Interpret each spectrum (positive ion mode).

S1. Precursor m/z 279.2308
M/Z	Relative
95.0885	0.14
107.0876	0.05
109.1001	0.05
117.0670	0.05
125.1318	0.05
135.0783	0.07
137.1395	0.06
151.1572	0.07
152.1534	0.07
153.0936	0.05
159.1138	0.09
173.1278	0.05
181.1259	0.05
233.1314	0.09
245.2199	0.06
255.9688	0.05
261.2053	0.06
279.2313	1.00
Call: Ion formula probably C18H31O2+. Elutes at 6.0 min.

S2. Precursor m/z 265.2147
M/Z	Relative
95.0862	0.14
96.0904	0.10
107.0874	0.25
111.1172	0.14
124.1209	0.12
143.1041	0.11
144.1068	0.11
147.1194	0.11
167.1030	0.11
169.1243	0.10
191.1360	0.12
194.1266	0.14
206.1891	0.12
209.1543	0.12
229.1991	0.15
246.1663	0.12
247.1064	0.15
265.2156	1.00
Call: Ion formula probably C17H29O2+. A better scan would help confirm this. Elutes at 5.9 min.

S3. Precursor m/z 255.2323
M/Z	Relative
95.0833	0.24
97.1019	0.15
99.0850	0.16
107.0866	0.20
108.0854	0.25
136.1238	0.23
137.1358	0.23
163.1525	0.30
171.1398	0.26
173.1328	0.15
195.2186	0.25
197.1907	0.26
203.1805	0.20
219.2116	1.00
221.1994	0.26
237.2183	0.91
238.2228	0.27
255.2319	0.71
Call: Ion formula probably C16H31O2+. Much of the strong signal is not assigned to this ion. Elutes at 6.0 min.

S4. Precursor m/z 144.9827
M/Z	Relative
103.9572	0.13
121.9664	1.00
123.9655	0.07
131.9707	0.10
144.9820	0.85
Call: Ion formula probably C5H2N2NaS+. A better scan would help confirm this. Much of the strong signal is not assigned to this ion. Elutes at 6.0 min.

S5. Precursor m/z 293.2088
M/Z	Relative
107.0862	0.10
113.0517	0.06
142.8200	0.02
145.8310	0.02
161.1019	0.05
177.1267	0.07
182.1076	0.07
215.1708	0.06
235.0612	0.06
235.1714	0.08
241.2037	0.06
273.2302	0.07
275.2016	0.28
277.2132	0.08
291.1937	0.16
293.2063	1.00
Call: Ranked ion formulas (unconfirmed): C18H29O3+ 0.82. Under C18H29O3+: fragment formulas: 275.2016 C18H27O2+, 177.1267 C12H17O+, 107.0862 C8H11+. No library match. Elutes at 5.9 min.

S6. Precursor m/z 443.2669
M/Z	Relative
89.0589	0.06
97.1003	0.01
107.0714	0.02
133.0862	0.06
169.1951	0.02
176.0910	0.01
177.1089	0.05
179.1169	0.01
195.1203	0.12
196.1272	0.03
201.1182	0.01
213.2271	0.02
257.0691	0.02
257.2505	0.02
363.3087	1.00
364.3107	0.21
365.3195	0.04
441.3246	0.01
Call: Likely CCCCCCCCCCCCOCCOCCOCCOCCOS(=O)(=O)O or a close isomer (C20H42O8S, [M+H]+). (p = 0.75). Elutes at 6.0 min.
Structure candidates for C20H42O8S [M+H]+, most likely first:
- CCCCCCCCCCCCOCCOCCOCCOCCOS(=O)(=O)O: 0.75
- other: 0.25
Assigned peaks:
- 363.3087 C20H43O5+
- 195.1203 C12H19S+
- 133.0862 C6H13O3+
- 89.0589 C4H9O2+

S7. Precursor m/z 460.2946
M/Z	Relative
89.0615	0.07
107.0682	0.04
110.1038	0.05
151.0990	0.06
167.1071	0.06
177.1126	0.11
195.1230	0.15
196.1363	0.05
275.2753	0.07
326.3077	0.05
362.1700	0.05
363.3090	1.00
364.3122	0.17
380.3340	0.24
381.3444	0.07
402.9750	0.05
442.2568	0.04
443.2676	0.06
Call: [M+NH4]+ of C20H42O8S; a weak lead is CCCCCCCCCCCCOCCOCCOCCOCCOS(=O)(=O)O or something close to it. Likely class: Organic sulfuric acids and derivatives. (p = 0.60). Elutes at 6.0 min.
Structure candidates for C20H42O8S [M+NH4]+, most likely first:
- CCCCCCCCCCCCOCCOCCOCCOCCOS(=O)(=O)O: 0.60
- other: 0.40
Assigned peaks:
- 443.2676 C20H43O8S+
- 363.3090 C20H43O5+
- 195.1230 C8H19O5+
- 177.1126 C8H17O4+
- 167.1071 C10H15O2+

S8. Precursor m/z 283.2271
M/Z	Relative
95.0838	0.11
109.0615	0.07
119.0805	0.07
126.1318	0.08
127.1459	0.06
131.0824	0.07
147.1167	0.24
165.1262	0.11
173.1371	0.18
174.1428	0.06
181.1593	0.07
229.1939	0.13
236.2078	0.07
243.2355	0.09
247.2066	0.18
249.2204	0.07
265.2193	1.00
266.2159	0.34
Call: Ion formula probably C17H31O3+. Elutes at 5.9 min.

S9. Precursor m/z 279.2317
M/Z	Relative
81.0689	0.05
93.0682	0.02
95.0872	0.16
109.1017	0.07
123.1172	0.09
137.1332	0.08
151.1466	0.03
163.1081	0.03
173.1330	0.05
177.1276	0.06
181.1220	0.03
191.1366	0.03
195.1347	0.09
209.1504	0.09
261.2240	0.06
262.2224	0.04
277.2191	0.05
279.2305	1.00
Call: Composition C18H31O2+; not identified further. Elutes at 6.0 min.

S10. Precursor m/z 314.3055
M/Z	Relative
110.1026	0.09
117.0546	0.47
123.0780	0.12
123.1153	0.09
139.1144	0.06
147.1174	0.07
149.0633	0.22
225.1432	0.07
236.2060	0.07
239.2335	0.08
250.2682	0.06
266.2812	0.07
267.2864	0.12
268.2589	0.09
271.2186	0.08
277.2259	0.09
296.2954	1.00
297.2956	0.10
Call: Ion C19H40NO2+, likely [M+H]+ of C19H39NO2; structure open. (p = 0.75). Elutes at 5.9 min.
Structure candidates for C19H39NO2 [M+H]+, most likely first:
- 2-(methylamino)octadec-4-ene-1,3-diol, CCCCCCCCCCCCCC=CC(O)C(CO)NC: 0.12
- 12-hydroxy-N-methyloctadecanamide, CCCCCCC(O)CCCCCCCCCCC(=O)NC: 0.04
- 3-hydroxy-N-methyloctadecanamide, CCCCCCCCCCCCCCCC(O)CC(=O)NC: 0.04
- 2-amino-5-hydroxy-2-methyloctadecan-3-one, CCCCCCCCCCCCCC(O)CC(=O)C(C)(C)N: 0.03
- other: 0.77
Assigned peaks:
- 296.2954 C19H38NO+
- 147.1174 C11H15+
- 123.1153 C9H15+

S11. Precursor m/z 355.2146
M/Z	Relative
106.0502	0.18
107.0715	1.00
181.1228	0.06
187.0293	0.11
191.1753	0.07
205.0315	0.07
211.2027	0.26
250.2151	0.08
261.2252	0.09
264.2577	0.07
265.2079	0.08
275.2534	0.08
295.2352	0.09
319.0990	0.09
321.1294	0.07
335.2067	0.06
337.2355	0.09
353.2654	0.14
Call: Ion formula probably C16H35O6S+. A better scan would help confirm this. Elutes at 5.9 min.

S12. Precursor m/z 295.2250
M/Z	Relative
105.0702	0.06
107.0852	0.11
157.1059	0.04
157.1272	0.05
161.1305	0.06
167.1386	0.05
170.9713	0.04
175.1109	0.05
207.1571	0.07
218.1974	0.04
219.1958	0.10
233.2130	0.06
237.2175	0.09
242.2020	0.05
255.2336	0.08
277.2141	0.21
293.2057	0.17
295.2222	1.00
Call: Precursor loses H2O to 277.2141. Low-mass fragments fit 107.0852 C8H11+, 105.0702 C8H9+. No confident formula. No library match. Elutes at 6.0 min.

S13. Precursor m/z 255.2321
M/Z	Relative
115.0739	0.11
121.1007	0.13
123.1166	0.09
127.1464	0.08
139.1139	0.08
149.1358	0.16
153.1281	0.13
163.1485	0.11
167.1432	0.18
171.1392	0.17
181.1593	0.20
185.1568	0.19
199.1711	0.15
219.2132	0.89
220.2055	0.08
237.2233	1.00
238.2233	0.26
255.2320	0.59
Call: Composition C16H31O2+; not identified further. Elutes at 6.0 min.

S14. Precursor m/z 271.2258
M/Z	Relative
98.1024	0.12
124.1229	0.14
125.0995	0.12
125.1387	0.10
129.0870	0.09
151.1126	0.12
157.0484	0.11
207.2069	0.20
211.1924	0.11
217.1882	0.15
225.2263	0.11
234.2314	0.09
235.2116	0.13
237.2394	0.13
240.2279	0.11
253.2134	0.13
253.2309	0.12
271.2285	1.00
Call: Ion formula probably C16H31O3+. Much of the strong signal is not assigned to this ion. Elutes at 5.9 min.

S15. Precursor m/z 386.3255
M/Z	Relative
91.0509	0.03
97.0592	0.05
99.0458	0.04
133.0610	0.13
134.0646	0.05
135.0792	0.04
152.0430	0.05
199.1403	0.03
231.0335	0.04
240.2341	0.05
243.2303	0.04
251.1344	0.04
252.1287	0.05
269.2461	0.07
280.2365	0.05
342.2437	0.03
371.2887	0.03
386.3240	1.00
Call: Ion formula probably C22H44NO4+. A better scan would help confirm this. Elutes at 5.9 min.

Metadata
Organism: Homo sapiens
Acquired on: maXis
Preparation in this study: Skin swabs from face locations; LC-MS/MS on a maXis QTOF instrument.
Sample: treatment: Colgate facial cleanser; time: day 14, 88 hours after use; material: facial skin swab
Dataset: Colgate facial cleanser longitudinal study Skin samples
Keywords: Facial cleanser, skin, temporal
